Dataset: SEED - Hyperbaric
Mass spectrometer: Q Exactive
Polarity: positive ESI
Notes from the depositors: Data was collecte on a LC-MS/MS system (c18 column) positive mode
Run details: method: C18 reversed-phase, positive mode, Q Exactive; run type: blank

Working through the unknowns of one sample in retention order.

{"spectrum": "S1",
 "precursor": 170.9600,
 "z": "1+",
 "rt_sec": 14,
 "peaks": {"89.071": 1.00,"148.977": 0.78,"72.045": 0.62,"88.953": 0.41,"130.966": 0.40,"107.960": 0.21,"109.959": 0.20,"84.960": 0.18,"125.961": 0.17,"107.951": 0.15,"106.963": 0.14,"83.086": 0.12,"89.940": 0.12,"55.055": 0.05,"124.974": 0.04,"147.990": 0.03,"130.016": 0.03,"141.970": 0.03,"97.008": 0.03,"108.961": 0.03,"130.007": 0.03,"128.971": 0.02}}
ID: Mass differences fit C3H2O3 to 84.960.

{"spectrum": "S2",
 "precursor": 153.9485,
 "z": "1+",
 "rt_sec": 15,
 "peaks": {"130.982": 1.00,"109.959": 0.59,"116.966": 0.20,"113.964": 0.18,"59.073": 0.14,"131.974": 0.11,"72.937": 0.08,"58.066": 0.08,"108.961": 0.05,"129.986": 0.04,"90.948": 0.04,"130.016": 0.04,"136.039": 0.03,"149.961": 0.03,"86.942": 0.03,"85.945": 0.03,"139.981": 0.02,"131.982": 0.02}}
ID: Likely inorganic or metal-containing ion.

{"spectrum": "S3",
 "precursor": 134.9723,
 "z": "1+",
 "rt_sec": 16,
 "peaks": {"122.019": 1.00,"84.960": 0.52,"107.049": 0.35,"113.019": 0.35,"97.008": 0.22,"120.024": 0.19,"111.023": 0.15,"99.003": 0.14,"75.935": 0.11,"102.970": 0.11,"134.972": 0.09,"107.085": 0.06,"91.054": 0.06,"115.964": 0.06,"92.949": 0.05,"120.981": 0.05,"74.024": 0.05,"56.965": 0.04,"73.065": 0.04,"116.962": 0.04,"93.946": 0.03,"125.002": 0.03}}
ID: Likely inorganic or metal-containing ion.

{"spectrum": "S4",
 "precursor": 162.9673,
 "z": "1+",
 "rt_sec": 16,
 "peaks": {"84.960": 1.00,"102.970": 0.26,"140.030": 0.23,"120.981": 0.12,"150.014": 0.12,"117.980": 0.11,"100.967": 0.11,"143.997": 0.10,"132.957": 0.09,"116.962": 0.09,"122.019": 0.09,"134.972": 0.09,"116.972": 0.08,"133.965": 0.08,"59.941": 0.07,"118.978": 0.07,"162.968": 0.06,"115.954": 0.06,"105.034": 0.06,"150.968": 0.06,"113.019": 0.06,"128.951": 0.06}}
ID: Likely inorganic or metal-containing ion.

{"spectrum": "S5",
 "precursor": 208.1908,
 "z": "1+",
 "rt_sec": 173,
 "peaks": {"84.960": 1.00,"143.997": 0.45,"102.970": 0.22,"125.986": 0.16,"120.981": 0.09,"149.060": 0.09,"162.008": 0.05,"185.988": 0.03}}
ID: Ion formula probably C10H26NO3+. The call may need more than this one scan. Much of the strong signal is not assigned to this ion.

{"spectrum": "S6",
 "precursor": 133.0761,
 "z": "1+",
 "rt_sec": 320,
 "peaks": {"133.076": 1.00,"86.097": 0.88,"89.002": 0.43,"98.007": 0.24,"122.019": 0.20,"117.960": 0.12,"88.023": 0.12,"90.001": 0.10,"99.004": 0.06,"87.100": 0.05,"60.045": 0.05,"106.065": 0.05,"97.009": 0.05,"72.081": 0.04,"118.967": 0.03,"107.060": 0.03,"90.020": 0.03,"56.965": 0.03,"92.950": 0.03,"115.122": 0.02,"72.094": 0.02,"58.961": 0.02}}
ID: Unknown.

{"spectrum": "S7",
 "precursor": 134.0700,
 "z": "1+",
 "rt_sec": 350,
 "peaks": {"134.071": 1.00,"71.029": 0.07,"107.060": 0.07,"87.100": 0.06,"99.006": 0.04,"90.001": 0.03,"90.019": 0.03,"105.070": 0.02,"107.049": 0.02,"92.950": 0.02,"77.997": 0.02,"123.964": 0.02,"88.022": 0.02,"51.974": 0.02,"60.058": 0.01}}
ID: Mass differences fit HCN to 107.060.

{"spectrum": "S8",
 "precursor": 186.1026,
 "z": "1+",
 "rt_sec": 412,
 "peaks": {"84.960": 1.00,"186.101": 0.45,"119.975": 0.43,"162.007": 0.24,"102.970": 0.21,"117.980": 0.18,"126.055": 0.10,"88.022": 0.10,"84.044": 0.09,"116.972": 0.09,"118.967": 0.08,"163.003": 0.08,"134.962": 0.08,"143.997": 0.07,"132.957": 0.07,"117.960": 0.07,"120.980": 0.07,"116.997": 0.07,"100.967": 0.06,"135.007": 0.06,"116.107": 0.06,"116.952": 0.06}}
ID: Not annotated.
